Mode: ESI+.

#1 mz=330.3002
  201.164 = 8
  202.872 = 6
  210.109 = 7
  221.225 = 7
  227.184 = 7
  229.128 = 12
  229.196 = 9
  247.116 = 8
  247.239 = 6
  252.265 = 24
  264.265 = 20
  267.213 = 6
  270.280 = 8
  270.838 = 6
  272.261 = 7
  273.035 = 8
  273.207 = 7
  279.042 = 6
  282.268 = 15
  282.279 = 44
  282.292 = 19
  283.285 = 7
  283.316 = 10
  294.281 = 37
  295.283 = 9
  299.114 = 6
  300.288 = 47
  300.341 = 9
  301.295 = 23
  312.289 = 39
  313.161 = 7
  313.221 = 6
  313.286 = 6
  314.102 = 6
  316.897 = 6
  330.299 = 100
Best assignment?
Ranked ion formulas (unconfirmed): C19H40NO3+ (score 0.78, explains 50%). If right, neutral C19H39NO3, [M+H]+. Assuming C19H40NO3+: main product ions: 312.289 C19H38NO2+, 300.288 C18H38NO2+, 282.279 C18H36NO+. Losses from the precursor: H2O to 312.289, CH2O to 300.288. Observed at 1.0 min.

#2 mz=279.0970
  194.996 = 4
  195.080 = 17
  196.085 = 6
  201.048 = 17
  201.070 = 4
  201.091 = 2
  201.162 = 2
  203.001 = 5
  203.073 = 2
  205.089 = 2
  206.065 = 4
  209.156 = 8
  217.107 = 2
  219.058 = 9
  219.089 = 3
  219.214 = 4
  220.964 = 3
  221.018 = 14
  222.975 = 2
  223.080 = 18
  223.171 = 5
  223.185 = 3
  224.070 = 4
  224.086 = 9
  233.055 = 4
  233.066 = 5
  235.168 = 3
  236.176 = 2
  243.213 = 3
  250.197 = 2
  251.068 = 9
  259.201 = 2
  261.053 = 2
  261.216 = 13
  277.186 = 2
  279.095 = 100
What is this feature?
Ranked ion formulas (unconfirmed): C14H13F2N2O2+ (score 0.08, explains 50%). Losses from the precursor: C2H6O to 233.055, C6H6 to 201.048. Observed at 0.8 min.

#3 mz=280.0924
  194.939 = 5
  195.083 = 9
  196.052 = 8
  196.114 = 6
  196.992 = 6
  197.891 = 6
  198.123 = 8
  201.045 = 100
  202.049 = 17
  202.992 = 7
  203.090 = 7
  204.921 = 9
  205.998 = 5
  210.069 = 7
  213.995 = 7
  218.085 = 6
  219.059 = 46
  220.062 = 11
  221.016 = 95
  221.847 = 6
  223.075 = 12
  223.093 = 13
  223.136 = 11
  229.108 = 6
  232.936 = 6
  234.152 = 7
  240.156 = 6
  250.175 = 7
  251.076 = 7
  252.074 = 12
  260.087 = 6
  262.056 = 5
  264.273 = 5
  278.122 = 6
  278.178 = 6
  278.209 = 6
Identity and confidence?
Tentative composition C8H20NNaO6P+. This ion alone may not settle the call. Observed at 0.8 min.
